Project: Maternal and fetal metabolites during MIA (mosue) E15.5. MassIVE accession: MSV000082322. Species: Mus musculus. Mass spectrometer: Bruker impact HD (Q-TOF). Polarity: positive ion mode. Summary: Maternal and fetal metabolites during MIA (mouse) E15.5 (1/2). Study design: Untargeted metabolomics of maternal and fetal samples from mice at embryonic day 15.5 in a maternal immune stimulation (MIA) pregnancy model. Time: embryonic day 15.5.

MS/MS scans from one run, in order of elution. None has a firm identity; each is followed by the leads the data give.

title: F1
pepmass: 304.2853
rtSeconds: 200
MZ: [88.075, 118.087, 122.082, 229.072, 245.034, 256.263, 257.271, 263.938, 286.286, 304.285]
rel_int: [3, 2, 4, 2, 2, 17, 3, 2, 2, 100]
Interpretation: Best ion formula, uncertain: C17H38NO3+. A better scan would help confirm this. Confidence 0.79.
Annotated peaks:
- m/z 304.285 precursor
- m/z 256.263 C16H34NO+ (loss of CH4O2)
- m/z 118.087 C5H12NO2+
- m/z 88.075 C4H10NO+

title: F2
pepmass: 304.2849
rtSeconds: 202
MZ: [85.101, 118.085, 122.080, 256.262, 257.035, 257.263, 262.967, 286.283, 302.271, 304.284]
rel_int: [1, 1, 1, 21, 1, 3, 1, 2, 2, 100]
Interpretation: Best ion formula, uncertain: C17H38NO3+. Confidence 0.55.
Annotated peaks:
- m/z 304.284 precursor
- m/z 256.262 C16H34NO+ (loss of CH4O2)
- m/z 122.080 C4H12NO3+
- m/z 118.085 C5H12NO2+
- m/z 85.101 C6H13+

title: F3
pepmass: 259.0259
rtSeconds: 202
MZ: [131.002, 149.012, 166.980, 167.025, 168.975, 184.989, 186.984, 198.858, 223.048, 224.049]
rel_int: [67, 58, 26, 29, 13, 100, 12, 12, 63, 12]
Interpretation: Likely metal adduct ion. Confidence 0.63.

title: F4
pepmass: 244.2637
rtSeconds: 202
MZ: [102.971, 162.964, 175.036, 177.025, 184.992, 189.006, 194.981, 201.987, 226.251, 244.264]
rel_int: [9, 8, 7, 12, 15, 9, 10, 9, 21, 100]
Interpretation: Best ion formula, uncertain: C15H34NO+.

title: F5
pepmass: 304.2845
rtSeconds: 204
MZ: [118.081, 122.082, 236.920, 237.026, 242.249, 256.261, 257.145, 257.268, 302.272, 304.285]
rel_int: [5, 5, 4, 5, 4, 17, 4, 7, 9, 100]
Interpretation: Best ion formula, uncertain: C17H38NO3+.

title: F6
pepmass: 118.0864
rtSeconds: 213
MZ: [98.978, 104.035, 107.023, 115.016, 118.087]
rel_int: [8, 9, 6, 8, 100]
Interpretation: Best ion formula, uncertain: C5H12NO2+.

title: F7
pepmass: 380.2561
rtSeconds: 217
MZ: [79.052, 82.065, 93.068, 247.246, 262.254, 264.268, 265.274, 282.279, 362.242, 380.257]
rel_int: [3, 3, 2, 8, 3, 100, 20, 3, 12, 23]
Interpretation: Composition C18H39NO5P+; not identified further.

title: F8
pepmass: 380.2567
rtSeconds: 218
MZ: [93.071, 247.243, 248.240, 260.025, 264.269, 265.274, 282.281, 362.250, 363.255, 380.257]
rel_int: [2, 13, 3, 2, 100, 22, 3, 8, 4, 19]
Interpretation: Composition C18H39NO5P+; not identified further. A better scan would help confirm this. Some main peaks are unassigned, so the spectrum may be mixed.

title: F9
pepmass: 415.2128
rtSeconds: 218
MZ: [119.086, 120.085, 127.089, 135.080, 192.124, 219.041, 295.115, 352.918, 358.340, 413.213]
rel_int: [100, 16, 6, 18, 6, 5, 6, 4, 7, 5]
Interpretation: Best ion formula, uncertain: C24H31O6+. Confidence 0.55.
Annotated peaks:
- m/z 295.115 C15H19O6+
- m/z 135.080 C9H11O+
- m/z 119.086 C9H11+

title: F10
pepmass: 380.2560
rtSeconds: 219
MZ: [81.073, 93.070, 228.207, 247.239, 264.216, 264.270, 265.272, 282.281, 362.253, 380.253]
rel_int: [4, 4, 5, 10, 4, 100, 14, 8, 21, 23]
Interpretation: Composition C18H39NO5P+; not identified further. Some main peaks are unassigned, so the spectrum may be mixed.

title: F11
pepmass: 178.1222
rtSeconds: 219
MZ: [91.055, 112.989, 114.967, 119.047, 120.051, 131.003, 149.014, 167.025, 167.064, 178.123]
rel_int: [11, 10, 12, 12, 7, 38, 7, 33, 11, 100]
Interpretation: Best ion formula, uncertain: C11H16NO+. A better scan would help confirm this.

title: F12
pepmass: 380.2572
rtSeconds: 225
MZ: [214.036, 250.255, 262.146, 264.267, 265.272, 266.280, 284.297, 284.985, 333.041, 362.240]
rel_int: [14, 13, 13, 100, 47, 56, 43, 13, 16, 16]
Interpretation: Best ion formula, uncertain: C18H39NO5P+.

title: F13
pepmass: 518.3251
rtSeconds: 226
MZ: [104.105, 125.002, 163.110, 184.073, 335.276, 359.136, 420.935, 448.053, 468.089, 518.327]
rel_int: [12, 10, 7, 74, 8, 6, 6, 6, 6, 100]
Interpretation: No formula scored well. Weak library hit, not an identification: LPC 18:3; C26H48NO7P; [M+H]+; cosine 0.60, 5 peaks.

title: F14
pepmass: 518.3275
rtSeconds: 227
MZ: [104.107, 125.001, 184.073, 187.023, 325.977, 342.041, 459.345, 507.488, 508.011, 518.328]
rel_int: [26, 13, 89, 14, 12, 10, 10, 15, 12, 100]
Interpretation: Low-mass fragments fit 104.107 C5H14NO+. Commonly read as 104.107 (choline), though other structures fit. No formula scored well. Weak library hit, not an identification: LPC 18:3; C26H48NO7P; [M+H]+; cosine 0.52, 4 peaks.

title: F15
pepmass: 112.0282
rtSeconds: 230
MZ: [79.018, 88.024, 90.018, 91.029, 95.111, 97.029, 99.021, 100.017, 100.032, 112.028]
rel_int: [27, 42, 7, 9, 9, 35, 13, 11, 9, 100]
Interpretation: No formula scored well. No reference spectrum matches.
